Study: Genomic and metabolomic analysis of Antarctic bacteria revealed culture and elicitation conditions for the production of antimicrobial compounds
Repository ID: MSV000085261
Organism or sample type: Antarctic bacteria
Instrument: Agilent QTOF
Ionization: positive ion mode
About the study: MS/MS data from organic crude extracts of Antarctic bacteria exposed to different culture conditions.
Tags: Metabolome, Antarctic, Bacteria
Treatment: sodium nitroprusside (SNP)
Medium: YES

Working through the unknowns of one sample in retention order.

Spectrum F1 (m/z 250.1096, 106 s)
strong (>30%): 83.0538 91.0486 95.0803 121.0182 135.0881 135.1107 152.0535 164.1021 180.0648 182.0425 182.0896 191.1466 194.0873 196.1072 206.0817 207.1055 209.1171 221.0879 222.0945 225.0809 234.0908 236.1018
Best ion formula, uncertain: C11H16N5S+. A better scan would help confirm this. Some main peaks are unassigned, so the spectrum may be mixed.

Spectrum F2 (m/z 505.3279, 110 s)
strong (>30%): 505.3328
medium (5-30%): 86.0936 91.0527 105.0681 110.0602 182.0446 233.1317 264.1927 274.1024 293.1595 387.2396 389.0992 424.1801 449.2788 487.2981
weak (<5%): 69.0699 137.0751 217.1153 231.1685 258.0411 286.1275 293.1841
Best ion formula, uncertain: C24H50NaO9+. This ion alone may not settle the call.

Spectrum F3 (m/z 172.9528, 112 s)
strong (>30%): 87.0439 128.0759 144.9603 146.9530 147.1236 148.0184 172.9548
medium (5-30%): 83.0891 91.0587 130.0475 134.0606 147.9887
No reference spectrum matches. No formula scored well.

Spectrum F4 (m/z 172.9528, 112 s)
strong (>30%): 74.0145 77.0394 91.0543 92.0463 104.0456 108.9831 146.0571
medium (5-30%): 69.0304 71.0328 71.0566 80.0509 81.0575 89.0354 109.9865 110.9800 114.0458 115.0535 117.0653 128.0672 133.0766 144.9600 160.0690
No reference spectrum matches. No formula scored well.

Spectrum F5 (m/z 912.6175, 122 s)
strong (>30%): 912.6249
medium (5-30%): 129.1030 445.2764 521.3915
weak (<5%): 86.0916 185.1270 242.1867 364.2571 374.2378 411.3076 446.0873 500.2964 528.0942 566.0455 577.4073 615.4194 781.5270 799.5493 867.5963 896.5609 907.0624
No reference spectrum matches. No formula scored well. Mass differences fit CH3NO to 867.5963. Low-mass fragments fit 129.1030 C6H13N2O+.

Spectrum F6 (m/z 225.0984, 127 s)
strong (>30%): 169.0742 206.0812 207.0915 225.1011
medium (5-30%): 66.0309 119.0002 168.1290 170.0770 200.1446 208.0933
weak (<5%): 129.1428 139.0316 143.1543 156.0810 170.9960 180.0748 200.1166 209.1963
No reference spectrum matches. No formula scored well. Low-mass fragments fit 156.0810 C11H10N+.

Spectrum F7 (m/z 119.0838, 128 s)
strong (>30%): 51.0226 [C4H3+ (C5H8 lost)] 65.0387 [C5H5+ (C4H6 lost)] 67.0286 77.0385 [C6H5+ (C3H6 lost)] 94.0377
medium (5-30%): 53.0372 [C4H5+ (C5H6 lost)] 58.0624 66.0416 77.0114 78.0434 79.0524 [C6H7+ (C3H4 lost)] 89.0406 91.0521 102.9864 103.0546 [C8H7+ (CH4 lost)]
The ion is C9H11+. A better scan would help confirm this.

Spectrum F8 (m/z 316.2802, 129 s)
strong (>30%): 256.2604 [C16H34NO+ (C2H4O2 lost)]
medium (5-30%): 57.0683 [C4H9+] 62.0603 [C2H8NO+] 89.0600 151.0973 220.1746 243.1397 257.2664 273.1136 299.2780
weak (<5%): 86.1041 121.0994 [C9H13+] 155.1054 204.1406 276.0647
Best ion formula, uncertain: C18H38NO3+. A better scan would help confirm this.
Structure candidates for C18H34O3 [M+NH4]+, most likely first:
  FA 18:1+1O, CCCCCCCCC1OC1CCCCCCCC(=O)O (13%)
  none of these (87%)

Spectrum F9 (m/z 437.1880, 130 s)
strong (>30%): 59.0467 69.0448 69.0708 [C5H9+] 81.0712 [C6H9+] 124.0913 127.0532 [C10H7+] 137.0939 [C7H14NaO+] 147.0732 167.0683 219.1165 [C17H15+] 221.0815 [C12H13O4+] 312.1312
medium (5-30%): 62.9833 [C2NaO+] 135.0675 143.0380 170.0868 227.1442 [C16H19O+] 263.1548 275.1003 322.1465 323.2421
weak (<5%): 323.1612
Best ion formula, uncertain: C24H30NaO6+. This ion alone may not settle the call.

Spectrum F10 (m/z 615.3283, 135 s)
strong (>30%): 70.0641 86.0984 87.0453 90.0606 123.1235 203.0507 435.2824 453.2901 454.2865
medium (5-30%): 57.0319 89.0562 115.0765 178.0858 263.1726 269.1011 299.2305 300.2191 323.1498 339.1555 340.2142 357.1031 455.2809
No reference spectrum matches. No formula scored well. Low-mass fragments fit 115.0765 C6H11O2+, 87.0453 C4H7O2+, 70.0641 C4H8N+, 57.0319 C3H5O+.

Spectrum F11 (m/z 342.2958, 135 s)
strong (>30%): 55.0534 [C4H7+] 56.0492 [C3H6N+] 62.0599 [C2H8NO+] 67.0543 [C5H7+] 69.0695 [C5H9+] 74.0593 [C3H8NO+] 82.0635 [C5H8N+] 282.2796 [C18H36NO+ (C2H4O2 lost)]
medium (5-30%): 57.0689 [C4H9+] 58.0659 [C3H8N+] 79.0549 [C6H7+] 81.0728 83.0854 [C6H11+] 84.0437 [C4H6NO+] 93.0710 [C7H9+] 95.0848 [C7H11+] 98.0944 100.0779 110.1007 123.1154 [C9H15+] 167.0585 283.2774
Best ion formula, uncertain: C20H40NO3+.

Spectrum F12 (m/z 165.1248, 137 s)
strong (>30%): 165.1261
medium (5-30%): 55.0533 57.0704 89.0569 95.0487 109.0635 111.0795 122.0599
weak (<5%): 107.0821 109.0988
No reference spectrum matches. No formula scored well. Mass differences fit C4H8 to 109.0635. Low-mass fragments fit 57.0704 C4H9+, 55.0533 C4H7+.

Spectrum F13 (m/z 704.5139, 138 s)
strong (>30%): 57.0687 [C4H9+] 71.0860 [C5H11+] 89.0593 109.1021 [C8H13+] 133.0844 563.4985 [C36H67O4+]
medium (5-30%): 67.0542 [C5H7+] 69.0682 [C5H9+] 73.0623 81.0704 [C6H9+] 83.0846 [C6H11+] 85.1019 [C6H13+] 95.0841 [C7H11+] 97.1009 [C7H13+] 107.0838 [C8H11+] 135.1132 137.1290 149.1310 [C11H17+] 239.2374 [C16H31O+] 251.2310 294.2745 564.5081 [C32H71NO4P+]
C38H75NO8P+; most likely C38H74NO8P as [M+H]+. No structure assigned. Class: Glycerophospholipids.

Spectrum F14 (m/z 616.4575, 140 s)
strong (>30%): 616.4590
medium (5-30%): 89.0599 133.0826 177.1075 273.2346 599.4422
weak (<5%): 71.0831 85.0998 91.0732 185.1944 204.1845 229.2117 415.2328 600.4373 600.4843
The ion is C30H66NO11+. A better scan would help confirm this.

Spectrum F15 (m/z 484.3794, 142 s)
strong (>30%): 57.0691 [C4H9+] 71.0854 [C5H11+] 85.1005 [C6H13+] 89.0593 [C4H9O2+]
medium (5-30%): 58.0723 73.0656 [C4H9O+] 87.0474 99.1175 [C7H15+] 105.0657 133.0841 [C6H13O3+] 236.1288 240.1030 240.1240
weak (<5%): 86.1045 93.0776
[M+NH4]+ of C24H50O8; a weak lead is CCCCCCCCCCOCCOCCOCCOCCOCCOCCOCCO or something close to it. Class: Organooxygen compounds.
Structure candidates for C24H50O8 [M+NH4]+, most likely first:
  CCCCCCCCCCOCCOCCOCCOCCOCCOCCOCCO (66%)
  none of these (34%)
